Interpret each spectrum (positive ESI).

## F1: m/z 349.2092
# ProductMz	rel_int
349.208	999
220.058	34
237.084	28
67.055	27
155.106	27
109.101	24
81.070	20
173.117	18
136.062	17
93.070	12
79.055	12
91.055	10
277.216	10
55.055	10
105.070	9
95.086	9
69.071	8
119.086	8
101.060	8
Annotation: Low-mass fragments fit 119.086 C9H11+, 109.101 C8H13+, 105.070 C8H9+, 101.060 C5H9O2+, 95.086 C7H11+, 93.070 C7H9+, 91.055 C7H7+, 81.070 C6H9+, 79.055 C6H7+, 69.071 C5H9+, 67.055 C5H7+, 55.055 C4H7+. Possible markers: 91.055 (benzyl or tropylium). Retention 2.6 min.

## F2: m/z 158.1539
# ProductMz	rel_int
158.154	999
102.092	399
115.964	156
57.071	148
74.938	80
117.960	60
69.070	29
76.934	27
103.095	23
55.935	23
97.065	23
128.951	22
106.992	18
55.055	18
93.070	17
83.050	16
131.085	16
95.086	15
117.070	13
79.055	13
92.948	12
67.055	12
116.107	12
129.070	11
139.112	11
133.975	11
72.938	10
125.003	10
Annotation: Likely formula C9H19NO ([M+H]+, ion C9H20NO+). Retention 2.6 min.
Annotated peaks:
- m/z 158.154 C9H20NO+ (precursor)
- m/z 102.092 C5H12NO+ (loss of C4H8)
- m/z 83.050 C5H7O+ (loss of C4H13N)
- m/z 69.070 C5H9+ (loss of C4H11NO)
- m/z 57.071 C4H9+ (loss of C5H11NO)
- m/z 55.055 C4H7+ (loss of C5H13NO)

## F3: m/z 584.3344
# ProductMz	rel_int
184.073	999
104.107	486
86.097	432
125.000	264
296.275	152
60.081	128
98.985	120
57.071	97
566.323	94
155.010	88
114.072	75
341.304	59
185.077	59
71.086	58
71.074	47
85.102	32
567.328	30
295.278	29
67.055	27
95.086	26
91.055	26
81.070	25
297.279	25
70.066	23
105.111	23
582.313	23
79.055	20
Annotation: A weak lead: LPC 22:6;O, C30H50NO8P, [M+H]+. Retention 2.7 min.
Annotated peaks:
- m/z 566.323 C30H49NO7P+ (loss of H2O)
- m/z 184.073 C5H15NO4P+
- m/z 155.010 C3H8O5P+
- m/z 125.000 C2H6O4P+
- m/z 104.107 C5H14NO+
- m/z 98.985 H4O4P+
- m/z 86.097 C5H12N+
- m/z 71.086 C5H11+
- m/z 60.081 C3H10N+
- m/z 57.071 C4H9+

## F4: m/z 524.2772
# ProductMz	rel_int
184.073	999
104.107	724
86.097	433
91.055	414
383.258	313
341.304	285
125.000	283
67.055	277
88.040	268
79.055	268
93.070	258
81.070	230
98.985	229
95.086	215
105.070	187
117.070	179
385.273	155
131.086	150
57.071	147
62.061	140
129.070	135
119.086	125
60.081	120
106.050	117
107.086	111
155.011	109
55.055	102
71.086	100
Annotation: Tentative formulas, best first: C27H43NO7P+ (100% of fragment height). Top candidate: [M+H]+ of C27H42NO7P. Assuming C27H43NO7P+: peaks explained: 385.273 C25H37O3+, 184.073 C5H15NO4P+, 155.011 C3H8O5P+, 131.086 C10H11+, 129.070 C10H9+, 125.000 C2H6O4P+, 119.086 C9H11+, 117.070 C9H9+, 107.086 C8H11+, 106.050 C3H8NO3+, 105.070 C8H9+, 104.107 C5H14NO+, 98.985 H4O4P+, 95.086 C7H11+, 93.070 C7H9+, 91.055 C7H7+, 88.040 C3H6NO2+, 86.097 C5H12N+, 81.070 C6H9+, 79.055 C6H7+, 71.086 C5H11+, 67.055 C5H7+, 62.061 C2H8NO+, 60.081 C3H10N+, 57.071 C4H9+, 55.055 C4H7+. Retention 2.7 min.

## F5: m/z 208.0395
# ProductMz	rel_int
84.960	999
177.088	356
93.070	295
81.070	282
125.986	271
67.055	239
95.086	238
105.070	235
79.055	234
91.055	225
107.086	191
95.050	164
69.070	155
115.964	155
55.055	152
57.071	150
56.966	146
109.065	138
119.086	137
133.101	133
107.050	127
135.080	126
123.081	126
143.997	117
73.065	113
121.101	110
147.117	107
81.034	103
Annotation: Low-mass fragments fit 95.050 C6H7O+, 81.034 C5H5O+, 73.065 C4H9O+, 69.070 C5H9+, 67.055 C5H7+, 57.071 C4H9+, 55.055 C4H7+. Retention 2.6 min.

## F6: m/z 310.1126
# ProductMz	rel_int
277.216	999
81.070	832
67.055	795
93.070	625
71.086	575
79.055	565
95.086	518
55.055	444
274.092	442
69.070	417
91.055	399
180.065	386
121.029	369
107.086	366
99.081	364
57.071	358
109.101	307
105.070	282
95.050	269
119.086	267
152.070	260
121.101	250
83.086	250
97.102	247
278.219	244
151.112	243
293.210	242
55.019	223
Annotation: Composition C11H20NO9+; not identified further. This scan alone may not settle the call. Retention 2.7 min.
Annotated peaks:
- m/z 274.092 C11H16NO7+ (loss of 2 H2O)
- m/z 180.065 C9H10NO3+ (loss of C2H10O6)
- m/z 152.070 C8H10NO2+ (loss of C3H10O7)
- m/z 151.112 C10H15O+ (loss of CH5NO8)
- m/z 121.101 C9H13+ (loss of C2H7NO9)
- m/z 121.029 C7H5O2+ (loss of C4H15NO7)
- m/z 119.086 C9H11+ (loss of C2H9NO9)
- m/z 109.101 C8H13+
- m/z 107.086 C8H11+
- m/z 105.070 C8H9+
- m/z 99.081 C6H11O+
- m/z 97.102 C7H13+
- m/z 95.086 C7H11+
- m/z 95.050 C6H7O+
- m/z 93.070 C7H9+
- m/z 91.055 C7H7+
- m/z 83.086 C6H11+
- m/z 81.070 C6H9+
- m/z 79.055 C6H7+
- m/z 71.086 C5H11+
- m/z 69.070 C5H9+
- m/z 67.055 C5H7+
- m/z 57.071 C4H9+
- m/z 55.055 C4H7+
- m/z 55.019 C3H3O+

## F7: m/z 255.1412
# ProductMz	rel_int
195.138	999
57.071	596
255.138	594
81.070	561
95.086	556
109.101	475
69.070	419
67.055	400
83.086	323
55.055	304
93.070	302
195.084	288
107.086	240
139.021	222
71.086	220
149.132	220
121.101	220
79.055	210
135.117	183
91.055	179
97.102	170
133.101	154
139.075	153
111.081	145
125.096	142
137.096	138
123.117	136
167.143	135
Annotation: Low-mass fragments fit 167.143 C11H19O+, 149.132 C11H17+, 135.117 C10H15+, 133.101 C10H13+, 123.117 C9H15+, 121.101 C9H13+, 111.081 C7H11O+, 109.101 C8H13+, 107.086 C8H11+, 97.102 C7H13+, 95.086 C7H11+, 93.070 C7H9+, 91.055 C7H7+, 83.086 C6H11+, 81.070 C6H9+, 79.055 C6H7+, 71.086 C5H11+, 69.070 C5H9+, 67.055 C5H7+, 57.071 C4H9+, 55.055 C4H7+. Possible markers: 91.055 (benzyl or tropylium). Retention 2.6 min.

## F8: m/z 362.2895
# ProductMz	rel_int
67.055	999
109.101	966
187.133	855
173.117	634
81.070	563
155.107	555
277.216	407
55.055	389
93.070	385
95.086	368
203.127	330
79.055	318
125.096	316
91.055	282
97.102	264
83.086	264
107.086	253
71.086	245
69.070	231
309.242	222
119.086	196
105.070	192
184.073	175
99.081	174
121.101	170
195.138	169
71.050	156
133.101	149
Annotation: Likely formula C19H36O5 ([M+NH4]+, ion C19H40NO5+). Likely class: Fatty Acyls. Retention 2.7 min.
Annotated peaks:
- m/z 309.242 C19H33O3+ (loss of 2 H2O + NH3)
- m/z 277.216 C18H29O2+ (loss of CH11NO3)
- m/z 203.127 C10H19O4+ (loss of C9H21NO)
- m/z 195.138 C12H19O2+ (loss of C7H21NO3)
- m/z 187.133 C10H19O3+ (loss of C9H21NO2)
- m/z 173.117 C9H17O3+ (loss of C10H23NO2)
- m/z 155.107 C9H15O2+
- m/z 133.101 C10H13+
- m/z 125.096 C8H13O+
- m/z 121.101 C9H13+
- m/z 119.086 C9H11+
- m/z 109.101 C8H13+
- m/z 107.086 C8H11+
- m/z 105.070 C8H9+
- m/z 99.081 C6H11O+
- m/z 97.102 C7H13+
- m/z 95.086 C7H11+
- m/z 93.070 C7H9+
- m/z 91.055 C7H7+
- m/z 83.086 C6H11+
- m/z 81.070 C6H9+
- m/z 79.055 C6H7+
- m/z 71.086 C5H11+
- m/z 71.050 C4H7O+
- m/z 69.070 C5H9+
- m/z 67.055 C5H7+
- m/z 55.055 C4H7+

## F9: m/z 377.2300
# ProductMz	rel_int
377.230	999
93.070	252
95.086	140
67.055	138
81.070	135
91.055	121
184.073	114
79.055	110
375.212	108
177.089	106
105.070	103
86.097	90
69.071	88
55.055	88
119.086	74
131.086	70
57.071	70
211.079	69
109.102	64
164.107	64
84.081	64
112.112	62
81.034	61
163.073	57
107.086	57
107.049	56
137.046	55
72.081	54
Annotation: Low-mass fragments fit 137.046 C5H5N4O+, 131.086 C10H11+, 119.086 C9H11+, 112.112 C7H14N+, 109.102 C8H13+, 107.086 C8H11+, 107.049 C7H7O+, 105.070 C8H9+, 95.086 C7H11+, 93.070 C7H9+, 91.055 C7H7+, 86.097 C5H12N+, 84.081 C5H10N+, 81.070 C6H9+, 81.034 C5H5O+, 79.055 C6H7+, 72.081 C4H10N+, 69.071 C5H9+, 67.055 C5H7+, 57.071 C4H9+, 55.055 C4H7+. Possible markers: 91.055 (benzyl or tropylium), 84.081 (lysine or pipecolate immonium). Tentative formulas, best first: C18H29N6O3+ (85% of fragment height). Retention 2.6 min.

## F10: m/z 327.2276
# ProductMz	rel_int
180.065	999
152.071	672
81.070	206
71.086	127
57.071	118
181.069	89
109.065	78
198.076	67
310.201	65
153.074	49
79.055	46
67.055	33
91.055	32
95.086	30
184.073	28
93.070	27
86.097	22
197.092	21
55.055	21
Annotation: Likely formula C17H27NO4 ([M+NH4]+, ion C17H31N2O4+). Retention 2.6 min.
Annotated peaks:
- m/z 198.076 C9H12NO4+ (loss of C8H19N)
- m/z 152.071 C8H10NO2+ (loss of C9H21NO2)
- m/z 109.065 C7H9O+
- m/z 81.070 C6H9+
- m/z 79.055 C6H7+
- m/z 71.086 C5H11+
- m/z 57.071 C4H9+

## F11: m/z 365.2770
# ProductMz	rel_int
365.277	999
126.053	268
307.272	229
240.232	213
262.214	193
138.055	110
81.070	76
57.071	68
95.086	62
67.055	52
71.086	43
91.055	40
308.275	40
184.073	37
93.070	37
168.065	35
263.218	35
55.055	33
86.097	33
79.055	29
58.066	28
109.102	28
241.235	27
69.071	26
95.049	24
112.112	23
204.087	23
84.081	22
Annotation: Likely Lauramidopropyl betaine, CCCCCCCCCCCC(=O)NCCC[N+](C)(C)CC(=O)[O-] or a close isomer (C19H38N2O3, [M+Na]+). Retention 2.6 min.
Annotated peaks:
- m/z 365.277 C19H38N2NaO3+ (precursor)
- m/z 307.272 C17H36N2NaO+ (loss of C2H2O2)
- m/z 262.214 C15H29NNaO+ (loss of C4H9NO2)
- m/z 240.232 C15H30NO+ (loss of C4H8NNaO2)
- m/z 138.055 C7H8NO2+
- m/z 126.053 C4H9NNaO2+
- m/z 112.112 C7H14N+
- m/z 109.102 C8H13+
- m/z 95.086 C7H11+
- m/z 95.049 C6H7O+
- m/z 93.070 C7H9+
- m/z 91.055 C7H7+
- m/z 86.097 C5H12N+
- m/z 84.081 C5H10N+
- m/z 81.070 C6H9+
- m/z 79.055 C6H7+
- m/z 71.086 C5H11+
- m/z 69.071 C5H9+
- m/z 67.055 C5H7+
- m/z 58.066 C3H8N+
- m/z 57.071 C4H9+
- m/z 55.055 C4H7+
Candidates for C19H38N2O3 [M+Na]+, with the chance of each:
- Lauramidopropyl betaine, CCCCCCCCCCCC(=O)NCCC[N+](C)(C)CC(=O)[O-] 88%
- not listed 12%

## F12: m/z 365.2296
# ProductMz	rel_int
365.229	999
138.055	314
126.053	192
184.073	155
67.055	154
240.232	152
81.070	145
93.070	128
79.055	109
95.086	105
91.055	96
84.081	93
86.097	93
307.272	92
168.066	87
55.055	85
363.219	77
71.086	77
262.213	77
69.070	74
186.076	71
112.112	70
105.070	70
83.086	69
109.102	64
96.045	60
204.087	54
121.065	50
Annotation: Low-mass fragments fit 121.065 C8H9O+, 112.112 C7H14N+, 109.102 C8H13+, 105.070 C8H9+, 96.045 C5H6NO+, 95.086 C7H11+, 93.070 C7H9+, 91.055 C7H7+, 86.097 C5H12N+, 84.081 C5H10N+, 83.086 C6H11+, 81.070 C6H9+, 79.055 C6H7+, 71.086 C5H11+, 69.070 C5H9+, 67.055 C5H7+, 55.055 C4H7+. Possible markers: 91.055 (benzyl or tropylium), 84.081 (lysine or pipecolate immonium). Retention 2.7 min.

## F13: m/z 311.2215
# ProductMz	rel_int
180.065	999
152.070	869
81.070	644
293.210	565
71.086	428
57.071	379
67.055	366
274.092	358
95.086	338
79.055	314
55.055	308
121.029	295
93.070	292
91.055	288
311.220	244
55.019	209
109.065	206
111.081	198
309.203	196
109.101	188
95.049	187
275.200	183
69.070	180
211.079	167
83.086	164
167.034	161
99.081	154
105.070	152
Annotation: Composition C18H31O4+; not identified further. Retention 2.6 min.
Annotated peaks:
- m/z 311.220 C18H31O4+ (precursor)
- m/z 275.200 C18H27O2+ (loss of 2 H2O)
- m/z 121.029 C7H5O2+ (loss of C11H26O2)
- m/z 111.081 C7H11O+
- m/z 109.101 C8H13+
- m/z 109.065 C7H9O+
- m/z 105.070 C8H9+
- m/z 99.081 C6H11O+
- m/z 95.086 C7H11+
- m/z 95.049 C6H7O+
- m/z 93.070 C7H9+
- m/z 91.055 C7H7+
- m/z 83.086 C6H11+
- m/z 81.070 C6H9+
- m/z 79.055 C6H7+
- m/z 71.086 C5H11+
- m/z 69.070 C5H9+
- m/z 67.055 C5H7+
- m/z 57.071 C4H9+
- m/z 55.055 C4H7+
- m/z 55.019 C3H3O+

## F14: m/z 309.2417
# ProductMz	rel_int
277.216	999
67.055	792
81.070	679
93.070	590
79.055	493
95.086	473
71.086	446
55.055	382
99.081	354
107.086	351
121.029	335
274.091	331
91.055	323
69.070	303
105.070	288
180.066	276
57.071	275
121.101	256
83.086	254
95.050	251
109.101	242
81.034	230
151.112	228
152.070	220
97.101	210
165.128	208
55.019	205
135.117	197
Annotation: A weak lead: FA 18:3;O methyl ester, C19H32O3, [M+H]+. Retention 2.7 min.
Annotated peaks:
- m/z 277.216 C18H29O2+ (loss of CH4O)
- m/z 165.128 C11H17O+ (loss of C8H16O2)
- m/z 151.112 C10H15O+ (loss of C9H18O2)
- m/z 135.117 C10H15+ (loss of C9H18O3)
- m/z 121.101 C9H13+ (loss of C10H20O3)
- m/z 121.029 C7H5O2+ (loss of C12H28O)
- m/z 109.101 C8H13+
- m/z 107.086 C8H11+
- m/z 105.070 C8H9+
- m/z 99.081 C6H11O+
- m/z 97.101 C7H13+
- m/z 95.086 C7H11+
- m/z 95.050 C6H7O+
- m/z 93.070 C7H9+
- m/z 91.055 C7H7+
- m/z 83.086 C6H11+
- m/z 81.070 C6H9+
- m/z 81.034 C5H5O+
- m/z 79.055 C6H7+
- m/z 71.086 C5H11+
- m/z 69.070 C5H9+
- m/z 67.055 C5H7+
- m/z 57.071 C4H9+
- m/z 55.055 C4H7+
- m/z 55.019 C3H3O+

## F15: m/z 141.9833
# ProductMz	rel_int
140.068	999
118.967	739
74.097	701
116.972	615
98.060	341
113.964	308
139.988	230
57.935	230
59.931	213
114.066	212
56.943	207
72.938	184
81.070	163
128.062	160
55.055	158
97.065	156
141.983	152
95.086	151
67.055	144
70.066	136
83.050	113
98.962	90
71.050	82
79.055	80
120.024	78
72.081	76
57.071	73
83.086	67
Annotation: Likely inorganic or metal-containing ion. This scan alone may not settle the call. Retention 2.7 min.

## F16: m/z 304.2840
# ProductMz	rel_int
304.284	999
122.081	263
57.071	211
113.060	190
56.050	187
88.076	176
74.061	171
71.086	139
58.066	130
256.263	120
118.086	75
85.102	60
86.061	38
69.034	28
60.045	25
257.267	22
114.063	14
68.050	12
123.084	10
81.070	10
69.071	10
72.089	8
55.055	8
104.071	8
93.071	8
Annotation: Likely formula C17H37NO3 ([M+H]+, ion C17H38NO3+). Likely class: Organonitrogen compounds. Retention 2.7 min.
Annotated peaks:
- m/z 304.284 C17H38NO3+ (precursor)
- m/z 256.263 C16H34NO+ (loss of CH4O2)
- m/z 122.081 C4H12NO3+ (loss of C13H26)
- m/z 118.086 C5H12NO2+ (loss of C12H26O)
- m/z 113.060 C6H9O2+ (loss of C11H29NO)
- m/z 88.076 C4H10NO+
- m/z 86.061 C4H8NO+
- m/z 85.102 C6H13+
- m/z 74.061 C3H8NO+
- m/z 71.086 C5H11+
- m/z 69.034 C4H5O+
- m/z 68.050 C4H6N+
- m/z 60.045 C2H6NO+
- m/z 58.066 C3H8N+
- m/z 57.071 C4H9+
- m/z 56.050 C3H6N+
Candidates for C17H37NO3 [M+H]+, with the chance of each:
- N,N-bis(2-hydroxyethyl)tridecan-1-amine oxide, CCCCCCCCCCCCC[N+]([O-])(CCO)CCO 49%
- not listed 51%

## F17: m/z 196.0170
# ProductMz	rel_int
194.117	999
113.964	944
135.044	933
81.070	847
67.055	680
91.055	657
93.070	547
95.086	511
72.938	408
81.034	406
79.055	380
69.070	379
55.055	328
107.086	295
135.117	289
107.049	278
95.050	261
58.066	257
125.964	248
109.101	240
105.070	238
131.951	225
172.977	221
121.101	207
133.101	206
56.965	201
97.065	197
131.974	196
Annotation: Low-mass fragments fit 107.049 C7H7O+, 95.050 C6H7O+, 91.055 C7H7+, 81.034 C5H5O+, 79.055 C6H7+. Possible markers: 91.055 (benzyl or tropylium). Retention 2.6 min.

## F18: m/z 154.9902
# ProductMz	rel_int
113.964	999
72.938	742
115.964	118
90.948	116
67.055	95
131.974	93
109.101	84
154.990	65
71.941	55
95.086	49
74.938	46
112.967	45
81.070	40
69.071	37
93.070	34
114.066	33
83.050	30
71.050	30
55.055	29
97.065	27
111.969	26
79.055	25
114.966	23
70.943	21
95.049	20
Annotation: Probably not a sample metabolite as such: iron adduct ion, FeC4H7N2O+. Retention 2.6 min.

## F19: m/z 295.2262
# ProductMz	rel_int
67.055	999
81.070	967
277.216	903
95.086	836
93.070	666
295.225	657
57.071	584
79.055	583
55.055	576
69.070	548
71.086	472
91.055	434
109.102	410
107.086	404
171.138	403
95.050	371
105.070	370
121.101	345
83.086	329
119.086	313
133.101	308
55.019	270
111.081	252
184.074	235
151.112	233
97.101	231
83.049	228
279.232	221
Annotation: Mass differences fit H2O to 277.216. Low-mass fragments fit 151.112 C10H15O+, 133.101 C10H13+, 121.101 C9H13+, 119.086 C9H11+, 111.081 C7H11O+, 109.102 C8H13+, 107.086 C8H11+, 105.070 C8H9+, 97.101 C7H13+, 95.086 C7H11+, 95.050 C6H7O+, 93.070 C7H9+, 91.055 C7H7+, 83.086 C6H11+, 83.049 C5H7O+, 81.070 C6H9+, 79.055 C6H7+, 71.086 C5H11+, 69.070 C5H9+, 67.055 C5H7+, 57.071 C4H9+, 55.055 C4H7+, 55.019 C3H3O+. Possible markers: 91.055 (benzyl or tropylium). Retention 2.7 min.

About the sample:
Organism or sample type: Mus musculus
Acquired on: Q Exactive
Extract: dichloromethane-methanol (3:1)
Material: heart slices
Method: C8 column, positive mode, Q Exactive
Data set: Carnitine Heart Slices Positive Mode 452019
